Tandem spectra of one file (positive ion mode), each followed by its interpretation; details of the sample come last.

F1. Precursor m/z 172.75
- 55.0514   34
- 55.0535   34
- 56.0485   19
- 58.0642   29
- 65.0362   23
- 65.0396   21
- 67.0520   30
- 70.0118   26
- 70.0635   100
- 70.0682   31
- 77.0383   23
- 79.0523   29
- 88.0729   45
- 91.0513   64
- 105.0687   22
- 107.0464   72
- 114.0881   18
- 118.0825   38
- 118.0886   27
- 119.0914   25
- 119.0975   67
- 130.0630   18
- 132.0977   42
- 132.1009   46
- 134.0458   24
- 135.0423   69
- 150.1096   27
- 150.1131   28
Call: Unknown. Elutes at 4.2 min.

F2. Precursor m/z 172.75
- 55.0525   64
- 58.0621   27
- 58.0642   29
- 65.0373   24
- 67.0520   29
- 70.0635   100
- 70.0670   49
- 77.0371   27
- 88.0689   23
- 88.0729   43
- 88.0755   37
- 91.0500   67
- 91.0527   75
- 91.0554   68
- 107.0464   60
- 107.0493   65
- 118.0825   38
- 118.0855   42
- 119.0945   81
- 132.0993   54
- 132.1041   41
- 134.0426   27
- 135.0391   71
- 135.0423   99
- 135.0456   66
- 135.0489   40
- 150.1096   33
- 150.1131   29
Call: No confident match or formula. Elutes at 4.3 min.

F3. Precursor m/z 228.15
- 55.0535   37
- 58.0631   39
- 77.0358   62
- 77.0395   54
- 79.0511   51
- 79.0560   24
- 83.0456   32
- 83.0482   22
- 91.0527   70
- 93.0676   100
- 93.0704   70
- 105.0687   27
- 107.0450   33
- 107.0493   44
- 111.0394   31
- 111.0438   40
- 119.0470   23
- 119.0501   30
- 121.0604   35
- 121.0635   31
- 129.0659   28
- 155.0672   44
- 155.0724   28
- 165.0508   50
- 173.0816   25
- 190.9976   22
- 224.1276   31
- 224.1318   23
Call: Fragments with one fitting formula: 93.0704 C7H9+. Elutes at 4.3 min.

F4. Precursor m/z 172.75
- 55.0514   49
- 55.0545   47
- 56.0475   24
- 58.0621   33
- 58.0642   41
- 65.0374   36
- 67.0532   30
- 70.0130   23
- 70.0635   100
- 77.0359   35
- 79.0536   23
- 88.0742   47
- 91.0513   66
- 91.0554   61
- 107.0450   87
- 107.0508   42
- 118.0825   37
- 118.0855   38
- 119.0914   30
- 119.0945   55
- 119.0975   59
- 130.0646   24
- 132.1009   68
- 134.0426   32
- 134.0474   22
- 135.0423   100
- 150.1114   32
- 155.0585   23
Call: Unknown. Elutes at 4.3 min.

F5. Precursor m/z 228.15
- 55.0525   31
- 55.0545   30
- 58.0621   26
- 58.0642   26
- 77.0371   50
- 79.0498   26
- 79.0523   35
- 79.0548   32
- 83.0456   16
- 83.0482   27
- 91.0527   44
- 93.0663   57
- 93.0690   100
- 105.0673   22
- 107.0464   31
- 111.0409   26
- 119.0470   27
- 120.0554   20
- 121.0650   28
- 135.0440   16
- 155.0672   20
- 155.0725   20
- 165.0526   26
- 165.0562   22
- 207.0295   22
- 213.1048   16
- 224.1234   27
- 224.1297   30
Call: Fragments with one fitting formula: 120.0554 C6H6N3+, 55.0545 C4H7+. Elutes at 4.3 min.

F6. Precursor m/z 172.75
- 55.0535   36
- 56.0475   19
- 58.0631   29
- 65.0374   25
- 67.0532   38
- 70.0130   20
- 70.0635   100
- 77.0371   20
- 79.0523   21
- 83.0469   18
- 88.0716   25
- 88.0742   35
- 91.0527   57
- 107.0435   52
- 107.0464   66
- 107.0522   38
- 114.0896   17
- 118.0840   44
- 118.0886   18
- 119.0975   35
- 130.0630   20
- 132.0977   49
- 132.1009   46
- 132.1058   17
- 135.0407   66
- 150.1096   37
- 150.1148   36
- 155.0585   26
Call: Unassigned. Elutes at 4.3 min.

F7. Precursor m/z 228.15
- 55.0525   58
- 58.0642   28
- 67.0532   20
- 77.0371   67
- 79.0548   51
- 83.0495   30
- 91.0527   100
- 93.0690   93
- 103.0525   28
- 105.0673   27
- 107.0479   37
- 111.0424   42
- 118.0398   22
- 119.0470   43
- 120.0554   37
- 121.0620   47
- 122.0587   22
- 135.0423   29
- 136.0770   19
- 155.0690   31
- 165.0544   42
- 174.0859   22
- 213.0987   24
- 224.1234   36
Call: Fragments with one fitting formula: 120.0554 C6H6N3+, 118.0398 C6H4N3+. Elutes at 4.3 min.

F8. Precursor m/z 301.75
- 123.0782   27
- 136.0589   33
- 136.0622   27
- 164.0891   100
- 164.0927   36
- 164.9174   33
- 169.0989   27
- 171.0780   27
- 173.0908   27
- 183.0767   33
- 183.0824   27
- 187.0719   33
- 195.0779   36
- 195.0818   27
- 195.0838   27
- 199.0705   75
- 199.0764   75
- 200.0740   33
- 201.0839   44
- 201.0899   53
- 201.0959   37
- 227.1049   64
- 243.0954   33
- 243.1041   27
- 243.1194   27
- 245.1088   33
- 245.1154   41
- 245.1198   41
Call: Not annotated. Elutes at 4.3 min.

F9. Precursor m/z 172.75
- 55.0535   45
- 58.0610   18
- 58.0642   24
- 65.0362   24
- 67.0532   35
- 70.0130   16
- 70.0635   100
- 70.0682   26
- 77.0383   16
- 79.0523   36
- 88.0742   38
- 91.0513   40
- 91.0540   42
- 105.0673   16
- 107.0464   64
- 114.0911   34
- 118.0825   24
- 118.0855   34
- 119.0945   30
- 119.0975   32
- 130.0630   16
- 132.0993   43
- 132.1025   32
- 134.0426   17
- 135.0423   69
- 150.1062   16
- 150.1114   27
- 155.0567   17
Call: No annotation. Elutes at 4.3 min.

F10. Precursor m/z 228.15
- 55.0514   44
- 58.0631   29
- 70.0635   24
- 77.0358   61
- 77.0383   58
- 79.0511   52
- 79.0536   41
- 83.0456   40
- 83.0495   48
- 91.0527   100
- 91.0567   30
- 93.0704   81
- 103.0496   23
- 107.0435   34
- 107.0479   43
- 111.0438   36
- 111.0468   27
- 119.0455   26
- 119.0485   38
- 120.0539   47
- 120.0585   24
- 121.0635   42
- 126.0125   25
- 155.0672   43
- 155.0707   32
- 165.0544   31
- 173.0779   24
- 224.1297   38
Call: Fragments with one fitting formula: 93.0704 C7H9+, 77.0383 C6H5+. Elutes at 4.3 min.

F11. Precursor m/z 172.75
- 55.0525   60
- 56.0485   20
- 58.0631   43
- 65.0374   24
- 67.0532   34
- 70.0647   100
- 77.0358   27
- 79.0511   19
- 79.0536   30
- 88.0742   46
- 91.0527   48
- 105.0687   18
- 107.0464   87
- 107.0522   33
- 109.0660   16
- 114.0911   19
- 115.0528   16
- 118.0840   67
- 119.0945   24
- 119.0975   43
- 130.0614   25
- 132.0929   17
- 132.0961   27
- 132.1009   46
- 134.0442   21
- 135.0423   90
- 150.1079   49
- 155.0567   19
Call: Unknown. Elutes at 4.3 min.

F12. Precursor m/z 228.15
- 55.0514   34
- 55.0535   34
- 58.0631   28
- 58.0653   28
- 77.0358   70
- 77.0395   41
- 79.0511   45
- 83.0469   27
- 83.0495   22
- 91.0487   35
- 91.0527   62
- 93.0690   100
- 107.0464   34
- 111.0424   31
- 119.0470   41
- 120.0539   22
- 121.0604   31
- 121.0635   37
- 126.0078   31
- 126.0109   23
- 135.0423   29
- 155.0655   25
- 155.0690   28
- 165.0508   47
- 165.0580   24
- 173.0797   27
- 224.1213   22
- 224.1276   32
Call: Fragments with one fitting formula: 58.0653 C3H8N+. Elutes at 4.3 min.

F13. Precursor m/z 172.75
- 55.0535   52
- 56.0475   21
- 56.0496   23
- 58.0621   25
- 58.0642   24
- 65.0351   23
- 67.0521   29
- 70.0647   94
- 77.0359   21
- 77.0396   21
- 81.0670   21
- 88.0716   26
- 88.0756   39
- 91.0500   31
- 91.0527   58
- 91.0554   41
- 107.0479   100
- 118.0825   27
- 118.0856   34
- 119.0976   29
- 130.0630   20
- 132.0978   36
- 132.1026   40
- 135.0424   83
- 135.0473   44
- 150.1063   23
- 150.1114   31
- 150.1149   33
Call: Unknown. Elutes at 4.3 min.

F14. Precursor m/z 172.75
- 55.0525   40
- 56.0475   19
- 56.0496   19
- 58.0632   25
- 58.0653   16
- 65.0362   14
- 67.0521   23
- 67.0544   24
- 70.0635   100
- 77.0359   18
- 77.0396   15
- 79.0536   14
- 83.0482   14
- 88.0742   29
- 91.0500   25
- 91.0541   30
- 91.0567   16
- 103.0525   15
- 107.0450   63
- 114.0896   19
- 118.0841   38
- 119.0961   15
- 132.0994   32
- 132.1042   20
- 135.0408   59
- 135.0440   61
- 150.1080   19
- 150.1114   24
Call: Not annotated. Elutes at 4.3 min.

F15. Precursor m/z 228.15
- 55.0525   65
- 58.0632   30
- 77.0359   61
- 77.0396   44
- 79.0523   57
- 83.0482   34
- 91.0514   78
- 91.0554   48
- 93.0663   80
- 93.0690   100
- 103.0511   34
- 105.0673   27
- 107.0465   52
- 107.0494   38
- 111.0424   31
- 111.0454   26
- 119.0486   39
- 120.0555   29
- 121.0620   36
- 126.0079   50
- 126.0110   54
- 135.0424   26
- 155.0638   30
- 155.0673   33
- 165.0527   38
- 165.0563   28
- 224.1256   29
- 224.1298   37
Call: Fragments with one fitting formula: 120.0555 C6H6N3+. Elutes at 4.3 min.

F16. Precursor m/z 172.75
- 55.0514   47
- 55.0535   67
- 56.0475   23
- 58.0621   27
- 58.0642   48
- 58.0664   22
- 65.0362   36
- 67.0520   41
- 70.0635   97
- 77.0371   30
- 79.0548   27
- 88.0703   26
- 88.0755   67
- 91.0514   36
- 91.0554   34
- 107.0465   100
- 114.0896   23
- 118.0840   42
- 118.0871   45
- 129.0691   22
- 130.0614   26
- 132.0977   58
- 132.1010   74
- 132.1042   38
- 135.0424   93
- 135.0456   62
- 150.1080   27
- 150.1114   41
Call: Not annotated. Elutes at 4.3 min.

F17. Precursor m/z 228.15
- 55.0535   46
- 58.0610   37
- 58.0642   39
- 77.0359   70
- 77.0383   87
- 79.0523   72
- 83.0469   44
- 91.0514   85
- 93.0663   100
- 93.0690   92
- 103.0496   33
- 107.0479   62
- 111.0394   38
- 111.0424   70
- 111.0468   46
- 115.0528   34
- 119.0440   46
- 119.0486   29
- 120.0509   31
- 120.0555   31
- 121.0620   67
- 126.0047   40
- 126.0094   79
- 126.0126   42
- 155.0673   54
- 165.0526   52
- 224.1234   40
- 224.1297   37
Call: Fragments with one fitting formula: 120.0555 C6H6N3+, 77.0383 C6H5+. Elutes at 4.3 min.

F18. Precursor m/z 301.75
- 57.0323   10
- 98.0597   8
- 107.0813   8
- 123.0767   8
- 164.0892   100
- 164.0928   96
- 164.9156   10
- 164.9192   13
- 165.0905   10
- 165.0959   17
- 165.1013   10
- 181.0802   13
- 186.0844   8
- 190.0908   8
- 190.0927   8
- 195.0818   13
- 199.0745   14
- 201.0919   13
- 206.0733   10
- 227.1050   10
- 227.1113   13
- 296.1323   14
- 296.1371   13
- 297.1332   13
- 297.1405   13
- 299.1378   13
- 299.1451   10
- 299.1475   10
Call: Fragments with one fitting formula: 98.0597 C5H8NO+. Elutes at 4.3 min.

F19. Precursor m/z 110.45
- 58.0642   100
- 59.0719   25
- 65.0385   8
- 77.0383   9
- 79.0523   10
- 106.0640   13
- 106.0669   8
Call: Not annotated. Elutes at 4.3 min.

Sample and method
Organism listed for the study: Water
Method: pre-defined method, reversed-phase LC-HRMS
Material: river water passive sampler extract
